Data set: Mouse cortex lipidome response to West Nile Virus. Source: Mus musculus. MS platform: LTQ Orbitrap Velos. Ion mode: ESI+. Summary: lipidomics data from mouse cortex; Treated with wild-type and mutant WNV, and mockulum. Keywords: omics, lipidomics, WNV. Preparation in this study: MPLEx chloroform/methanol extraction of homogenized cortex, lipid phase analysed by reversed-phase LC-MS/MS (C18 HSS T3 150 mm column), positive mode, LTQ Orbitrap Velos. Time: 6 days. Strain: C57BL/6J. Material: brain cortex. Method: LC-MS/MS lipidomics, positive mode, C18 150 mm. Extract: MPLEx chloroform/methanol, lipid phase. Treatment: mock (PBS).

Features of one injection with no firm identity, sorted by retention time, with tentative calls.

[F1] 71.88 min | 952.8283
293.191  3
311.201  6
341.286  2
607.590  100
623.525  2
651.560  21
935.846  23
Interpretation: Best ion formula, uncertain: C61H110NO6+. This scan alone may not settle the call. (p = 0.78).
Assigned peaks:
651.560: C43H73NO3+•
311.201: C21H27O2+

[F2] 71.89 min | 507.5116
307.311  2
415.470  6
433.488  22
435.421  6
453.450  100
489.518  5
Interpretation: Best ion formula, uncertain: C34H67O2+. This scan alone may not settle the call. Some main peaks are unassigned, so the spectrum may be mixed.

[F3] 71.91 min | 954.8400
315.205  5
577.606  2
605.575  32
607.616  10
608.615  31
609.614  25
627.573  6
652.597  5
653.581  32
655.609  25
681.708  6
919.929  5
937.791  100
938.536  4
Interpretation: Ion formula C61H112NO6+; adduct and structure open. This scan alone may not settle the call.

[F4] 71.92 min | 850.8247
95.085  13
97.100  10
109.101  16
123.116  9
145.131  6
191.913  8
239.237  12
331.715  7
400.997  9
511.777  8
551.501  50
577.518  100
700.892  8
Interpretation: Low-mass fragments fit 123.116 C9H15+, 109.101 C8H13+, 95.085 C7H11+.

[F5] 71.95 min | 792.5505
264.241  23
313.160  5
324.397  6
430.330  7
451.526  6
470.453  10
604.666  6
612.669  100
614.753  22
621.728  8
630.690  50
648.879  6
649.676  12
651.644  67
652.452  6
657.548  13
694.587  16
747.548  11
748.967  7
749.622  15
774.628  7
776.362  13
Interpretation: Best ion formula, uncertain: C45H79NO8P+.

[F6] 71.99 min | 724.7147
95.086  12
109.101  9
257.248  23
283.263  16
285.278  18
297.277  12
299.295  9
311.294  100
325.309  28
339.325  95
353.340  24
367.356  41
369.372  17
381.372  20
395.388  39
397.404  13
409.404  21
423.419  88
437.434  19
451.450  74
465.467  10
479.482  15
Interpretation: Tentatively 2-hexadecanoyloxytetradecyl hexadecanoate, CCCCCCCCCCCCCCCC(=O)OCC(CCCCCCCCCCCC)OC(=O)CCCCCCCCCCCCCCC or a related isomer (C46H90O4, [M+NH4]+). (p = 0.51).
Assigned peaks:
479.482: C32H63O2+
465.467: C31H61O2+
451.450: C30H59O2+
437.434: C29H57O2+
423.419: C28H55O2+
409.404: C27H53O2+
397.404: C26H53O2+
395.388: C26H51O2+
381.372: C25H49O2+
369.372: C24H49O2+
367.356: C24H47O2+
353.340: C23H45O2+
339.325: C22H43O2+
325.309: C21H41O2+
311.294: C20H39O2+
299.295: C19H39O2+
297.277: C19H37O2+
285.278: C18H37O2+
283.263: C18H35O2+
257.248: C16H33O2+
109.101: C8H13+
95.086: C7H11+

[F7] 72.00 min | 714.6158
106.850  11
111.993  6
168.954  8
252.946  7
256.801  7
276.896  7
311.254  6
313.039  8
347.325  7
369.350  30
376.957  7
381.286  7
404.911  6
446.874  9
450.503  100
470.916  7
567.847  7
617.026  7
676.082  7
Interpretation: Best ion formula, uncertain: C49H80NO2+. (p = 0.55).
Assigned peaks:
450.503: C31H64N+
369.350: C27H45+

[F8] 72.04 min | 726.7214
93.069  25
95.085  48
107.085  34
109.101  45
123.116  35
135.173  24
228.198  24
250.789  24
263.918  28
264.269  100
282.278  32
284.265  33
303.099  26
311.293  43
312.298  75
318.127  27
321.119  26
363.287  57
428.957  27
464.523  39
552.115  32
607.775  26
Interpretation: Best ion formula, uncertain: C46H94NO4+. The selected precursor is its M+2 isotope peak.

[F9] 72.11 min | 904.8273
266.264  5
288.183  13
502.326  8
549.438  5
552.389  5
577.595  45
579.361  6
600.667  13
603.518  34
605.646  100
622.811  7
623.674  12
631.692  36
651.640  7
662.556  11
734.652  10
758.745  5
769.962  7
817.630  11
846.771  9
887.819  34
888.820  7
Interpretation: Best ion formula, uncertain: C57H110NO6+.

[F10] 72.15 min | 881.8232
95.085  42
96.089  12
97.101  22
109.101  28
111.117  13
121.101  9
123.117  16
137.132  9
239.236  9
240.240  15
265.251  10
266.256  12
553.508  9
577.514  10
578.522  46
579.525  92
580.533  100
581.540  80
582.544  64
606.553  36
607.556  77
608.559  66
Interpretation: Low-mass fragments fit 137.132 C10H17+, 123.117 C9H15+, 121.101 C9H13+, 111.117 C8H15+, 109.101 C8H13+, 97.101 C7H13+, 95.085 C7H11+.

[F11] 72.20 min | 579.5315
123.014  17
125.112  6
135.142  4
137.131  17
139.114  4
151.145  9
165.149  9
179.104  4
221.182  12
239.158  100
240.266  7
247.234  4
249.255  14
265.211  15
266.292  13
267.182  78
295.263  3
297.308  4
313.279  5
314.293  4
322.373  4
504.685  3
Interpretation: Ion formula C37H71O4+; adduct and structure open. This scan alone may not settle the call.

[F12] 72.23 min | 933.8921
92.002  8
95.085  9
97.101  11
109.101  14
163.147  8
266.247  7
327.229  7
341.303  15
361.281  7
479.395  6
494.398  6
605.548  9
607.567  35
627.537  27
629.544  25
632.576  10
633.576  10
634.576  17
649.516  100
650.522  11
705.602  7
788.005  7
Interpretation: Best ion formula, uncertain: C59H117N2O5+. Another ion of the same compound would help confirm this.

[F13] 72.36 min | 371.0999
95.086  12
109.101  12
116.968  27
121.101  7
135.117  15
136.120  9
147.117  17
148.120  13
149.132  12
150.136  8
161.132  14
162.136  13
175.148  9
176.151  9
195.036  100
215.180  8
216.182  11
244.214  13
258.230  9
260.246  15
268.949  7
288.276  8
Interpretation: Low-mass fragments fit 161.132 C12H17+, 149.132 C11H17+, 147.117 C11H15+, 135.117 C10H15+, 121.101 C9H13+, 109.101 C8H13+, 95.086 C7H11+.

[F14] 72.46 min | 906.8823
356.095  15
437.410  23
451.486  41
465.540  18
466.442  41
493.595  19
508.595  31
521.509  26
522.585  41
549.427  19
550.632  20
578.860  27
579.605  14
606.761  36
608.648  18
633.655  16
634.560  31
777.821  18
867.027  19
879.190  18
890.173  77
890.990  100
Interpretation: Best ion formula, uncertain: C58H116NO5+. This scan alone may not settle the call.

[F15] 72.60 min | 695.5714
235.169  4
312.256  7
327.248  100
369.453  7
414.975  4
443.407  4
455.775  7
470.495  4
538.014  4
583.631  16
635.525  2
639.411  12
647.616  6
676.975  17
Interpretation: Ion formula C47H76NaO2+; adduct and structure open. This scan alone may not settle the call.

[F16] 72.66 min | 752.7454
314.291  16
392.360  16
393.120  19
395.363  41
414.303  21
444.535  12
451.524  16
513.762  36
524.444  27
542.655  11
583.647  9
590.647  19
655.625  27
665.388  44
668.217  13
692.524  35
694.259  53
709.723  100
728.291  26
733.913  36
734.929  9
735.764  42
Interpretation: Best ion formula, uncertain: C48H98NO4+. This scan alone may not settle the call.

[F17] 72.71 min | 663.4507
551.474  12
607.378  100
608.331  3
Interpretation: Ion formula C42H64O4P+; adduct and structure open. This scan alone may not settle the call. Some main peaks are unassigned, so the spectrum may be mixed.

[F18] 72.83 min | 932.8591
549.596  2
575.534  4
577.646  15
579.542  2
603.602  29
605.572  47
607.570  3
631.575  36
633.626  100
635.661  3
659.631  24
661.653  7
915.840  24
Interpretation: Best ion formula, uncertain: C59H114NO6+.

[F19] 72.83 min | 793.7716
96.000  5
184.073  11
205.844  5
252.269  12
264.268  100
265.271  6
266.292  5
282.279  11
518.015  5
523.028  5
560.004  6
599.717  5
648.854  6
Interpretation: Tentatively the lipid Cer 50:2;O3 (C50H97NO4, [M+NH4]+). This scan alone may not settle the call. (p = 0.67).
Assigned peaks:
282.279: C18H36NO+
264.268: C18H34N+
252.269: C17H34N+
184.073: C9H12O4+•

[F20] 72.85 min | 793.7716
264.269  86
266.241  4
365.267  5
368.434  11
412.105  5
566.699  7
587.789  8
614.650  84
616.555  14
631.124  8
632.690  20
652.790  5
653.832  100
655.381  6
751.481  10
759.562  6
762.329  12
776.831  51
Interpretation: Best ion formula, uncertain: C50H101N2O4+. This scan alone may not settle the call.

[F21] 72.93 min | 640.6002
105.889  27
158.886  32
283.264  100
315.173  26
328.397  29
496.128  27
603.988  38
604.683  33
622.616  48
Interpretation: Best ion formula, uncertain: C43H78NO2+.

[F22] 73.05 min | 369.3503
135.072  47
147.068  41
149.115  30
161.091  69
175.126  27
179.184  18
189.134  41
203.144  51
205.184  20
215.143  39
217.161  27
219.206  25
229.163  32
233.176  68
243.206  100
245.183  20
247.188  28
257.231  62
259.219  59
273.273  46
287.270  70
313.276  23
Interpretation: Ion formula C27H45+; adduct and structure open. This scan alone may not settle the call. Some main peaks are unassigned, so the spectrum may be mixed.
